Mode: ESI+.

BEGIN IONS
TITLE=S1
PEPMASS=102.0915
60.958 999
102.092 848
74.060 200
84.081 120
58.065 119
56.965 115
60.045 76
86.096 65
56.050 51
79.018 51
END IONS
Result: The ion is C5H12NO+. The spectrum may be mixed. Elutes at 24.0 min. CE 53.

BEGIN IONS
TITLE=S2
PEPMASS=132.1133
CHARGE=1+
115.087 999 C5H11N2O+ (NH3 lost)
98.060 762
72.081 556 C4H10N+ (CH4N2O lost)
116.090 74
132.113 57 precursor
99.063 57
73.084 34
89.107 32
73.040 30
END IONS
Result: Tentatively N-carbamoylputrescine, NCCCCNC(N)=O (C5H13N3O, [M+H]+). Confidence 0.69. Elutes at 24.1 min. CE 53.
Possible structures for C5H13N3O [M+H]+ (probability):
N-carbamoylputrescine, NCCCCNC(N)=O (0.69)
not listed (0.31)

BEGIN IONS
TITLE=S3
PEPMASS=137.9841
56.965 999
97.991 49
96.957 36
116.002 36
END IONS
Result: Likely inorganic or metal-containing ion. Confidence 0.80. Elutes at 24.1 min. CE 53.

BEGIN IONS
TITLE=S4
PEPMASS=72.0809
72.081 999 precursor
56.050 27 C3H6N+ (CH4 lost)
54.034 16
55.055 14 C4H7+ (NH3 lost)
57.058 7
END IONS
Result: The ion is C4H10N+. Possibly formed in the source. Confidence 0.98. Elutes at 24.1 min. CE 53.

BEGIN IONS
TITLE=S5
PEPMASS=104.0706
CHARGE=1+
86.060 999 C4H8NO+ (H2O lost)
58.065 725 C3H8N+ (CH2O2 lost)
104.071 693 precursor
57.034 242 C3H5O+ (CH5NO lost)
60.081 236 C3H10N+ (CO2 lost)
86.097 191
87.044 175 C4H7O2+ (NH3 lost)
86.071 145
92.041 127
85.084 65
END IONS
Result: [M+H]+ of C4H9NO2; a weak lead is 3-aminoisobutanoic acid, CC(CN)C(=O)O or something close to it. Confidence 0.64. Elutes at 24.1 min. CE 53.
Possible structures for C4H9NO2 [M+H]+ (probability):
3-aminoisobutanoic acid, CC(CN)C(=O)O (0.32)
not listed (0.68)

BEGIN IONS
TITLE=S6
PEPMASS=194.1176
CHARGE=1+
194.118 999 precursor
107.049 519 C7H7O+ (C4H9NO lost)
135.044 519 C8H7O2+ (C3H9N lost)
72.081 219 C4H10N+
58.065 213 C3H8N+
163.076 142 C10H11O2+ (CH5N lost)
149.024 139
95.049 79 C6H7O+ (C5H9NO lost)
123.011 67
89.060 66
END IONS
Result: C11H16NO2+; most likely C11H15NO2 as [M+H]+. No structure assigned. Confidence 0.77. Elutes at 24.1 min. CE 53.

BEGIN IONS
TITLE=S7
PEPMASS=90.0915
72.081 999 C4H10N+ (H2O lost)
72.045 748
90.091 204 precursor
56.965 74
60.045 70 C2H6NO+ (C2H6 lost)
73.065 69 C4H9O+ (NH3 lost)
55.055 56 C4H7+ (H2O + NH3 lost)
73.084 45
73.048 43
END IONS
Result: Best ion formula, uncertain: C4H12NO+. The call may need more than this one scan. Confidence 0.73. The spectrum may be mixed. Elutes at 24.1 min. CE 53.
Possible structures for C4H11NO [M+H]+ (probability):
4-Amino-1-butanol, NCCCCO (0.16)
butan-2-yl(oxido)azanium, CCC(C)[NH2+][O-] (0.04)
1-aminobutan-2-ol, CCC(O)CN (0.04)
not listed (0.76)

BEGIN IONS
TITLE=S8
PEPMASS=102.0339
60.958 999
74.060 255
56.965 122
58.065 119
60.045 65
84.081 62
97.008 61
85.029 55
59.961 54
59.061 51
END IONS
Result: No confident formula. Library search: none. The spectrum may be mixed. Elutes at 24.2 min. CE 53.

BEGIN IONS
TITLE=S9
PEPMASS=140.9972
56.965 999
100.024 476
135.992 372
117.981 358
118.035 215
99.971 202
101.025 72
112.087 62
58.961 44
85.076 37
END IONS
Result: Likely metal adduct ion. Confidence 0.70. Elutes at 24.2 min. CE 53.

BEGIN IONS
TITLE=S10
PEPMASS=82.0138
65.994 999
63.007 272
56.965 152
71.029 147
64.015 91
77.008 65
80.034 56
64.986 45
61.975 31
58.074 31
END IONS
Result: Likely magnesium adduct ion: MgC2H4NO+. Confidence 0.69. Elutes at 24.2 min. CE 53.

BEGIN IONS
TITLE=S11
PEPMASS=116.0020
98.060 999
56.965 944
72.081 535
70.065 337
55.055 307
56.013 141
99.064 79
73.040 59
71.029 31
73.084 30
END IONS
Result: No confident formula. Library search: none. Elutes at 24.2 min. CE 53.

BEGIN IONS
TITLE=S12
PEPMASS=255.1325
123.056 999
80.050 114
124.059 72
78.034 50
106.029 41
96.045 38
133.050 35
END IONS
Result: Fragments with one fitting formula: 123.056 C6H7N2O+, 80.050 C5H6N+. No confident formula. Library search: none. The spectrum may be mixed. Elutes at 24.3 min. CE 53.

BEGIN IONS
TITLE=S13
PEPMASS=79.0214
79.021 999 precursor
63.998 927
61.011 231 C2H5S+ (H2O lost)
62.019 68
62.990 34
END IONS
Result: C2H6OS, seen as [M+H]+; assigned to Dimethyl sulfoxide, C[S+](C)[O-]. Confidence 0.90. Elutes at 24.3 min. CE 53.
Possible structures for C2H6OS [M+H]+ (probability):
Dimethyl sulfoxide, C[S+](C)[O-] (0.90)
not listed (0.10)

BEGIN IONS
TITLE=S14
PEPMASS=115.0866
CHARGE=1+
56.965 999
98.060 920 C5H8NO+ (NH3 lost)
72.081 484 C4H10N+ (HNCO lost)
70.065 338 C4H8N+ (CH3NO lost)
115.087 247 precursor
55.055 208 C4H7+ (CH4N2O lost)
56.013 113 C2H2NO+ (C3H9N lost)
71.029 93
99.063 51
80.035 46
END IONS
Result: The ion is C5H11N2O+. Confidence 1.00. Elutes at 24.3 min. CE 53.
Possible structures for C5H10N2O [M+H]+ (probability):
1,3-diazepan-2-one, O=C1NCCCCN1 (0.50)
pyrrolidine-1-carboxamide, NC(=O)N1CCCC1 (0.09)
4-isocyanatobutan-1-amine, NCCCCN=C=O (0.05)
not listed (0.36)

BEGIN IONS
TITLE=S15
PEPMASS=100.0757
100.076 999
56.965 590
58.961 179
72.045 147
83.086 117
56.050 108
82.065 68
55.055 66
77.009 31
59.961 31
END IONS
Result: The ion is C5H10NO+. The spectrum may be mixed. Elutes at 24.3 min. CE 53.

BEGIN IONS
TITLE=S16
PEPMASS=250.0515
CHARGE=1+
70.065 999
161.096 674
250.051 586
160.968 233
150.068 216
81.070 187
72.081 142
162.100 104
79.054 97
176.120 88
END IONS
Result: Fragments with one fitting formula: 81.070 C6H9+, 79.054 C6H7+, 70.065 C4H8N+. Often a marker: 70.065 (proline immonium); isomers are possible. No confident formula. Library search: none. Elutes at 24.3 min. CE 53.

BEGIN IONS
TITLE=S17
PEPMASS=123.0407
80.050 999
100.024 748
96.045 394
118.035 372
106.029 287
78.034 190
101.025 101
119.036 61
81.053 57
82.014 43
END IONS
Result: No confident formula. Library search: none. The spectrum may be mixed. Elutes at 24.3 min. CE 53.

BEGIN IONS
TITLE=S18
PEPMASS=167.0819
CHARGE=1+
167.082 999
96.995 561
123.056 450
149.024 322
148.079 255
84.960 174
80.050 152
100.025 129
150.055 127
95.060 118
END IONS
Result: Best ion formula, uncertain: C8H11N2O2+. Elutes at 24.3 min. CE 53.

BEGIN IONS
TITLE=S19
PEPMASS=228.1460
100.112 999 C6H14N+
228.146 367 precursor
169.098 318 C8H13N2O2+ (CH5N3 lost)
209.165 193
55.055 100 C4H7+
98.060 80 C5H8NO+
101.116 75
141.103 74 C7H13N2O+ (C2H5N3O lost)
83.086 55 C6H11+
70.065 47 C4H8N+
END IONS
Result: Best ion formula, uncertain: C9H18N5O2+. The call may need more than this one scan. Confidence 0.84. Elutes at 24.4 min. CE 53.
Possible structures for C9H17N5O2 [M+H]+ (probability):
CC1NC(=O)C(CCCNC(=N)N)NC1=O (in silico) (0.11)
not listed (0.89)

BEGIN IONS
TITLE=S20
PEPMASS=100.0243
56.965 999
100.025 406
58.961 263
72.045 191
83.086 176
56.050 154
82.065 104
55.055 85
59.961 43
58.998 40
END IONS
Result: No confident formula. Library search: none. The spectrum may be mixed. Elutes at 24.4 min. CE 53.

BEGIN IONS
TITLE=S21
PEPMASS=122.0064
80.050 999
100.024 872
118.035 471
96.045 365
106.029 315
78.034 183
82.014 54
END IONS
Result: Likely magnesium adduct ion: MgC2H5NO2Na+. Confidence 0.84. The spectrum may be mixed. Elutes at 24.4 min. CE 53.

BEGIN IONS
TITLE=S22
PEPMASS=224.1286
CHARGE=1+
224.129 999 precursor
149.024 585
165.055 327 C9H9O3+ (C3H9N lost)
91.054 323 C7H7+
93.070 303 C7H9+
95.049 199 C6H7O+
121.065 167 C8H9O+
65.039 134 C5H5+
58.065 125 C3H8N+
150.027 95
END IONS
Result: The ion is C12H18NO3+. Confidence 0.93. Elutes at 24.4 min. CE 53.

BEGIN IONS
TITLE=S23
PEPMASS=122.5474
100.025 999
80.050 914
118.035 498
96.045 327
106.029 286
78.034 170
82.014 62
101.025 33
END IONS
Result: No confident formula. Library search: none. The spectrum may be mixed. Elutes at 24.5 min. CE 53.

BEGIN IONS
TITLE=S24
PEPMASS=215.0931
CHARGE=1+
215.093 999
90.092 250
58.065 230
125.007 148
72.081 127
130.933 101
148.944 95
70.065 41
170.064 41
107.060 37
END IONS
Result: Fragments with one fitting formula: 107.060 C6H7N2+, 72.081 C4H10N+, 70.065 C4H8N+, 58.065 C3H8N+. Often a marker: 70.065 (proline immonium); isomers are possible. No confident formula. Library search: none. Elutes at 24.5 min. CE 53.

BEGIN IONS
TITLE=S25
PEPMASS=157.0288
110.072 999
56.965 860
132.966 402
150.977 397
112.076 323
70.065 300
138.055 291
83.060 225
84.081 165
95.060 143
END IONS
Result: Fragments with one fitting formula: 95.060 C5H7N2+, 83.060 C4H7N2+. No confident formula. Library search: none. Elutes at 24.5 min. CE 53.

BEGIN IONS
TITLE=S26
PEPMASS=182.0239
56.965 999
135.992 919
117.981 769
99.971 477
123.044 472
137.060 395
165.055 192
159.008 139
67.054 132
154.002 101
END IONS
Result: No confident formula. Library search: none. Elutes at 24.6 min. CE 53.

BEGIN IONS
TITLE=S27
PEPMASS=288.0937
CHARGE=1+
96.995 999 CH5O3S+
288.094 839 precursor
270.083 466 C9H20NO4S2+ (H2O lost)
168.069 123 C5H14NO3S+
200.989 92 C4H9O5S2+ (C5H13N lost)
115.006 86
271.085 77
58.065 71 C3H8N+
97.995 57
78.985 37
END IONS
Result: Best ion formula, uncertain: C9H22NO5S2+. Confidence 0.53. Elutes at 24.6 min. CE 53.

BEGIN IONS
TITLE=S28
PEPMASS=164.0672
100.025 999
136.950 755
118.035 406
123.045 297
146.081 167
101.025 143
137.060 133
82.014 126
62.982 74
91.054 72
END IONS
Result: Fragments with one fitting formula: 91.054 C7H7+. No confident formula. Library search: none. Elutes at 24.6 min. CE 53.

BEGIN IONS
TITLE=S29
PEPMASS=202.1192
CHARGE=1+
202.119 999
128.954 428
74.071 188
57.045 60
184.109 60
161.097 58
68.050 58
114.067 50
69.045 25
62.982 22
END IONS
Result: Best ion formula, uncertain: C8H16N3O3+. Elutes at 24.6 min. CE 53.

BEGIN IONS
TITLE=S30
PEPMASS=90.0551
72.045 999 C3H6NO+ (H2O lost)
72.081 496
56.965 173
60.045 84 C2H6NO+ (CH2O lost)
90.055 72 precursor
73.048 53
55.054 47
73.065 37
70.065 37
END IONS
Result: Best ion formula, uncertain: C3H8NO2+. The call may need more than this one scan. Confidence 0.65. The spectrum may be mixed. Elutes at 24.7 min. CE 53.
Possible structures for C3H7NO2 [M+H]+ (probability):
Alanine, CC(N)C(=O)O (0.08)
1-amino-1-hydroxypropan-2-one, CC(=O)C(N)O (0.03)
not listed (0.89)

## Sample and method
Species named by the depositors: Mus musculus
Mass spectrometer: Thermo Q Exactive Orbitrap
This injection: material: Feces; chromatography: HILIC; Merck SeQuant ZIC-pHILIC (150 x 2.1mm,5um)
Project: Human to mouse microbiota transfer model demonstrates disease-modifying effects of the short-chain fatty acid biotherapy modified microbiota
